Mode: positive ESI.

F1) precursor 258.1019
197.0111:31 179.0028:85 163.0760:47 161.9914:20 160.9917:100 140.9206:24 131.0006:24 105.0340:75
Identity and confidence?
Reads as metal adduct ion. RT = 281 s

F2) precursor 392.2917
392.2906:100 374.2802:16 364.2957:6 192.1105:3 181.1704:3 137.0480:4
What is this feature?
Ion formula probably C22H38N3O3+. This scan alone may not settle the call. RT = 307 s

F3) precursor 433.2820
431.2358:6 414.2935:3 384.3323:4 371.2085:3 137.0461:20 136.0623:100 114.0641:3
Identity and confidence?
Fragments with one fitting formula: 137.0461 C5H5N4O+, 136.0623 C5H6N5+. Possible markers: 136.0623 (protonated adenine). Formula: undetermined. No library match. RT = 328 s

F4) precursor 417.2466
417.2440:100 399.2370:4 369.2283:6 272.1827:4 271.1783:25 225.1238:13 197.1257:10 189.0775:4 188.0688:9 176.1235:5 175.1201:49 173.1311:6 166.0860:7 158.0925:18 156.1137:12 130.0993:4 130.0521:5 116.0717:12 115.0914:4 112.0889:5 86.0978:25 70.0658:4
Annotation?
Fragments with one fitting formula: 158.0925 C6H12N3O2+, 156.1137 C7H14N3O+, 116.0717 C5H10NO2+, 70.0658 C4H8N+. Formula: undetermined. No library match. RT = 57 s

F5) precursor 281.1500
234.1144:6[C13H16NO3+ (CH5NO lost)] 189.0425:5 182.0812:5[C9H12NO3+ (C5H9NO lost)] 165.0551:17[C9H9O3+] 137.0810:12 136.0761:100[C8H10NO+] 123.0448:4[C7H7O2+] 121.0643:7 120.0799:4 119.0518:14 117.0731:4 116.0721:17 91.0555:6[C7H7+] 72.0818:18[C4H10N+]
Which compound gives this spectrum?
Tentatively Val-Tyr, CC(C)C(N)C(=O)NC(Cc1ccc(O)cc1)C(=O)O or a related isomer (C14H20N2O4, [M+H]+). RT = 39 s.
Structure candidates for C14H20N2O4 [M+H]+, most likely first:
  Val-Tyr, CC(C)C(N)C(=O)NC(Cc1ccc(O)cc1)C(=O)O, p=22%
  Tyrosyl-Valine, CC(C)C(NC(=O)C(N)Cc1ccc(O)cc1)C(=O)O, p=5%
  none of these, p=73%

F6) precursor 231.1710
132.1040:5 116.0708:32[C5H10NO2+] 86.0978:37[C5H12N+] 73.0864:5 72.0821:100[C4H10N+] 70.0662:15[C4H8N+]
Which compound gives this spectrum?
Ion formula probably C11H23N2O3+. This spectrum alone may not be enough to confirm it. RT = 78 s

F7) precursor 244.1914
199.1883:8 198.1864:100[C12H24NO+ (CH2O2 lost)] 180.1756:23[C12H22N+ (CH2O2 + H2O lost)] 178.1651:5 142.1227:14[C8H16NO+] 130.1246:30 114.1299:5 109.1027:7 95.0845:7 69.0725:5
Best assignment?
Ion C13H26NO3+, likely [M+H]+ of C13H25NO3; structure open. Class: Carboxylic acids and derivatives. This scan alone may not settle the call. RT = 210 s

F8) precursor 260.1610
243.1293:6 242.1512:47[C11H20N3O3+ (H2O lost)] 198.1277:5 197.1296:51[C10H17N2O2+ (CH5NO2 lost)] 196.1447:23[C10H18N3O+ (CH2O2 + H2O lost)] 142.0523:5 141.0652:5 132.1023:48[C6H14NO2+] 129.0653:11 102.0559:5[C4H8NO2+] 86.0974:69[C5H12N+] 85.0474:9 84.0456:100[C4H6NO+] 83.0603:33[C4H7N2+]
What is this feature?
Tentatively Gln-Leu, CC(C)CC(NC(=O)C(N)CCC(N)=O)C(=O)O or a related isomer (C11H21N3O4, [M+H]+). RT = 39 s.
Structure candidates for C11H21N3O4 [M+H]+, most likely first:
  Gln-Leu, CC(C)CC(NC(=O)C(N)CCC(N)=O)C(=O)O, p=55%
  Gln-Ile, CCC(C)C(NC(=O)C(N)CCC(N)=O)C(=O)O, p=5%
  none of these, p=40%

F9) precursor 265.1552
166.0887:7 121.0823:8 120.0814:100[C8H10N+] 116.0718:27[C5H10NO2+] 103.0551:5[C8H7+] 72.0828:11 70.0654:8[C4H8N+]
Which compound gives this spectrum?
Ion C14H21N2O3+, likely [M+H]+ of C14H20N2O3; structure open. RT = 138 s.
Structure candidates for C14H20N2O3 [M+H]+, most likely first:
  Valylphenylalanine, CC(C)C(N)C(=O)NC(Cc1ccccc1)C(=O)O, p=10%
  none of these, p=90%

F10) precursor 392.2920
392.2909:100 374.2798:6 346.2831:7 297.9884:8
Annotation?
Ion formula probably C22H38N3O3+. This scan alone may not settle the call. RT = 315 s

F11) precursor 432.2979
432.2968:17[C23H38N5O3+ (precursor)] 415.2661:4 139.1168:3 138.0517:3 137.0471:22[C5H5N4O+] 136.0626:100[C5H6N5+]
Which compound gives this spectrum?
Ion C23H38N5O3+, likely [M+H]+ of C23H37N5O3; structure open. This scan alone may not settle the call. RT = 329 s.
Structure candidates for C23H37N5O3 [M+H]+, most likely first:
  O=C(O)CCCCCCCCCCCCCCCCC(=O)Nc1ncnc2nc[nH]c12 (in silico), p=10%
  9-(6-aminopurin-9-yl)-8-oxooctadecanoic acid, CCCCCCCCCC(C(=O)CCCCCCC(=O)O)n1cnc2c(N)ncnc21, p=4%
  10-(6-aminopurin-9-yl)-8-oxooctadecanoic acid, CCCCCCCCC(CC(=O)CCCCCCC(=O)O)n1cnc2c(N)ncnc21, p=3%
  none of these, p=83%

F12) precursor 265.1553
203.0597:6 166.0888:10 121.0857:9 120.0815:100[C8H10N+] 116.0706:14[C5H10NO2+] 103.0558:12 72.0816:39[C4H10N+] 70.0659:4[C4H8N+]
What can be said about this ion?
Ion C14H21N2O3+, likely [M+H]+ of C14H20N2O3; structure open. RT = 136 s.
Structure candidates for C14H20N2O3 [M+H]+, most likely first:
  Valylphenylalanine, CC(C)C(N)C(=O)NC(Cc1ccccc1)C(=O)O, p=10%
  none of these, p=90%

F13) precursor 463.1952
463.1951:100[C22H32NaO9+ (precursor)] 461.2867:3 348.1069:5 347.1105:24[C16H20NaO7+] 347.0543:3 233.0781:7 166.0758:4
What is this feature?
Ion formula probably C22H32NaO9+. This scan alone may not settle the call. RT = 323 s

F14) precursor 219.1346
219.1320:3 179.0029:4 173.1306:11 172.0996:3 160.9913:2 132.1019:27[C6H14NO2+ (C3H5NO2 lost)] 128.1086:3 105.0369:2 87.1012:3 86.0977:100[C5H12N+] 60.0470:8
Identity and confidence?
Ion formula probably C9H19N2O4+. This spectrum alone may not be enough to confirm it. RT = 35 s.
Structure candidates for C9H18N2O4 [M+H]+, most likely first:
  Serylleucine, CC(C)CC(NC(=O)C(N)CO)C(=O)O, p=30%
  Ser-Ile, CCC(C)C(NC(=O)C(N)CO)C(=O)O, p=4%
  none of these, p=66%

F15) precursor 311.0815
311.0811:15[C12H15N4O4S+ (precursor)] 246.1070:1 245.1039:12[C12H13N4O2+ (H2O2S lost)] 230.0805:5 218.0235:9[C6H8N3O4S+ (piece *S(=O)(=O)Nc1cc(OC)nc(OC)n1)] 173.0591:9 158.0085:1 157.0796:6 157.0498:2 157.0144:2 156.0774:100[C6H10N3O2+ (piece *Nc1cc(OC)nc(OC)n1)] 156.0119:39[C6H6NO2S+ (piece *S(=O)(=O)c1ccc(N)cc1)] 155.0692:7 154.0619:12[C6H8N3O2+ (piece *Nc1cc(OC)nc(OC)n1)] 141.0541:4 127.0508:4[C5H7N2O2+] 126.0665:1 109.0481:3 108.0452:43[C6H6NO+] 93.0556:2 92.0503:21[C6H6N+ (piece *c1ccc(N)cc1)] 65.0403:1
What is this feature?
Likely Sulfadimethoxine, COc1cc(NS(=O)(=O)c2ccc(N)cc2)nc(OC)n1 (C12H14N4O4S, [M+H]+). RT = 234 s.
Structure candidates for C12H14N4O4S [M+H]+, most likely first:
  Sulfadimethoxine, COc1cc(NS(=O)(=O)c2ccc(N)cc2)nc(OC)n1, p=79%
  sulphamoprine, COc1cc(OC)nc(NS(=O)(=O)c2ccc(N)cc2)n1, p=9%
  Sulfadoxine, COc1ncnc(NS(=O)(=O)c2ccc(N)cc2)c1OC, p=5%
  none of these, p=7%

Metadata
Organism or sample type: Homo sapiens
MS platform: maXis
Treatment: before probiotic supplement
Method: C18 RP-UHPLC, positive, Bruker maXis Impact
Material: vaginal swab
Clinical group: pregnant
Project: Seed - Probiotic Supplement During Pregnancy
